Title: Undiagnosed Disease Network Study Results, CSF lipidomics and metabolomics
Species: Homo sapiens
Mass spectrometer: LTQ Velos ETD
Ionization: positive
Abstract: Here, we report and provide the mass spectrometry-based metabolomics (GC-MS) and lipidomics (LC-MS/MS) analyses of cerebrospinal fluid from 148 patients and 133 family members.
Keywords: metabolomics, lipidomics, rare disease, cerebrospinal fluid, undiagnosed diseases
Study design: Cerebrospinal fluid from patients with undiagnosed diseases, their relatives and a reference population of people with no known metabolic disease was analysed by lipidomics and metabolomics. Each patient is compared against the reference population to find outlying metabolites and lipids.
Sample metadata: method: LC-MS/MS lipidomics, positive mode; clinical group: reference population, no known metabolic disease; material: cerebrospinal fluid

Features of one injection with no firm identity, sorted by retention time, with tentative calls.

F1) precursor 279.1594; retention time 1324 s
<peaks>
149.024  100 "C8H5O3+"
279.157  9 "C16H23O4+ precursor"
</peaks>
Tentatively Dibutyl phthalate, CCCCOC(=O)c1ccccc1C(=O)OCCCC or a related isomer (C16H22O4, [M+H]+). Class: Benzene and substituted derivatives. (p = 0.52).
Candidates for C16H22O4 [M+H]+, with the chance of each: Dibutyl phthalate, CCCCOC(=O)c1ccccc1C(=O)OCCCC 52% | Diisobutyl phthalate, CC(C)COC(=O)c1ccccc1C(=O)OCC(C)C 6% | Octyl hydrogen phthalate, CCCCCCCCOC(=O)c1ccccc1C(=O)O 4% | other 38%

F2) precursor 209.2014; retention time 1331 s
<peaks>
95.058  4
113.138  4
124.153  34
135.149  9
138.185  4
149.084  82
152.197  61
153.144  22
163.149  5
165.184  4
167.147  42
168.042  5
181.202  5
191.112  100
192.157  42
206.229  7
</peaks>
The ion is C13H25N2+. A better scan would help confirm this.

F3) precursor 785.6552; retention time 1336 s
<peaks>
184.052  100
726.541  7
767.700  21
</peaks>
Likely the lipid SM 40:2;O2 (C45H89N2O6P, [M+H]+). (p = 0.79)

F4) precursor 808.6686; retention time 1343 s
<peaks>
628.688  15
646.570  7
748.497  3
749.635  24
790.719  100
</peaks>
Ion formula probably C48H90NO8+. A better scan would help confirm this. Much of the strong signal is not assigned to this ion.

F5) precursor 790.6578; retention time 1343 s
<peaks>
184.074  3
250.254  11 "C17H32N+"
252.270  3
262.254  100 "C18H32N+"
264.269  30 "C18H34N+"
280.264  11 "C18H34NO+"
282.280  3
610.594  4
612.610  6 "C42H78NO+"
628.605  4 "C42H78NO2+"
</peaks>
Tentatively the lipid HexCer 42:3;O2 (C48H89NO8, [M+H-H2O]+). (p = 0.57)

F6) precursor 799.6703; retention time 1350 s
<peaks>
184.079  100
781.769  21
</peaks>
The ion is C46H92N2O6P+. Much of the strong signal is not assigned to this ion.

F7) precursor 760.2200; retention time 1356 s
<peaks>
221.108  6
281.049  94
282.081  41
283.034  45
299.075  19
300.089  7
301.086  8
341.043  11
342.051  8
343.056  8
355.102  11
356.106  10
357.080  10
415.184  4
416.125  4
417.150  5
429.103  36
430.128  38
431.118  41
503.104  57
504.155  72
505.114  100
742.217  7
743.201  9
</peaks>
Likely siloxane background ion. A better scan would help confirm this. (p = 0.93)

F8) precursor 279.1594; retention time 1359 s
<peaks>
149.024  100 "C8H5O3+"
279.156  7
</peaks>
Tentatively Dibutyl phthalate, CCCCOC(=O)c1ccccc1C(=O)OCCCC or a related isomer (C16H22O4, [M+H]+). (p = 0.52).
Candidates for C16H22O4 [M+H]+, with the chance of each: Dibutyl phthalate, CCCCOC(=O)c1ccccc1C(=O)OCCCC 52% | Diisobutyl phthalate, CC(C)COC(=O)c1ccccc1C(=O)OCC(C)C 8% | Octyl hydrogen phthalate, CCCCCCCCOC(=O)c1ccccc1C(=O)O 5% | other 35%

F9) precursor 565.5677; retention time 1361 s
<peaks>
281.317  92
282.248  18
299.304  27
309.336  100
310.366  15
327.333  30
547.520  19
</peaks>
Ion formula probably C36H73N2O2+. A better scan would help confirm this. Much of the strong signal is not assigned to this ion.

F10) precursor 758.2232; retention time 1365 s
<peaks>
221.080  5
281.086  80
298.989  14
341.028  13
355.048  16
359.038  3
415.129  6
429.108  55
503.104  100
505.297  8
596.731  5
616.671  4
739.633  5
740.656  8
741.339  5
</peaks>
Likely siloxane background ion. A better scan would help confirm this. (p = 0.93)

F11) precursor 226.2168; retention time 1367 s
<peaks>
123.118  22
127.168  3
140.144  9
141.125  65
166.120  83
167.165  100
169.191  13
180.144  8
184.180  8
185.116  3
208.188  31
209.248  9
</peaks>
Ion formula probably C14H28NO+. A better scan would help confirm this.

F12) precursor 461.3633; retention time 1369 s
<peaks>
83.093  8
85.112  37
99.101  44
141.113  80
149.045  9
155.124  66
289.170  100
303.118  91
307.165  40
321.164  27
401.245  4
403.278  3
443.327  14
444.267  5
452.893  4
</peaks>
The ion is C29H49O4+. A better scan would help confirm this. Much of the strong signal is not assigned to this ion.

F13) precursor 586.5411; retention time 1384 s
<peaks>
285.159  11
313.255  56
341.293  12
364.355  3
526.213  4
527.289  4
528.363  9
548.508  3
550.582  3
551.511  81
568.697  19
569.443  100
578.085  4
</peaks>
Ion formula probably C35H72NO5+.

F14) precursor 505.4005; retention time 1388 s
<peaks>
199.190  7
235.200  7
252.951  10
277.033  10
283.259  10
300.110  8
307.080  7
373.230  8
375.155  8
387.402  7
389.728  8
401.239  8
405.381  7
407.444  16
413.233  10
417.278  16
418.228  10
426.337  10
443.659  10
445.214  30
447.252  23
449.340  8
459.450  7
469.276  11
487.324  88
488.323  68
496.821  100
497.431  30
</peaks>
Ion formula probably C30H53N2O4+. A better scan would help confirm this.

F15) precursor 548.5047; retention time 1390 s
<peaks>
107.049  100 "C7H7O+"
149.060  67 "C9H9O2+"
163.112  13 "C11H15O+"
167.071  8 "C9H11O3+"
205.123  3
219.175  4
</peaks>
[M+NH4]+ of C35H62O3; probably Irganox 1076, CCCCCCCCCCCCCCCCCCOC(=O)CCc1cc(C(C)(C)C)c(O)c(C(C)(C)C)c1 or a near isomer. Class: Fatty Acyls. (p = 0.82).
Candidates for C35H62O3 [M+NH4]+, with the chance of each: Irganox 1076, CCCCCCCCCCCCCCCCCCOC(=O)CCc1cc(C(C)(C)C)c(O)c(C(C)(C)C)c1 82% | other 18%

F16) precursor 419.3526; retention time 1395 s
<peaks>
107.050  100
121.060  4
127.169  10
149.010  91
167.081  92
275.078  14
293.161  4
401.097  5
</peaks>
Ion formula probably C27H47O3+. A better scan would help confirm this. Much of the strong signal is not assigned to this ion.

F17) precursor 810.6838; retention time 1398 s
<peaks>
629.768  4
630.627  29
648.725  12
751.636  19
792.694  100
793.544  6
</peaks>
Ion formula probably C48H92NO8+. Much of the strong signal is not assigned to this ion.

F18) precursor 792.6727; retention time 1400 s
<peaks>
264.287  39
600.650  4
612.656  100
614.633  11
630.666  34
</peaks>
The ion is C48H90NO7+. A better scan would help confirm this.

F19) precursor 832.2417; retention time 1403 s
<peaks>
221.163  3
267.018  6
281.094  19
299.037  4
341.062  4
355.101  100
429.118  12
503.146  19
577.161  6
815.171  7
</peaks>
Likely siloxane background ion. A better scan would help confirm this. (p = 0.93)
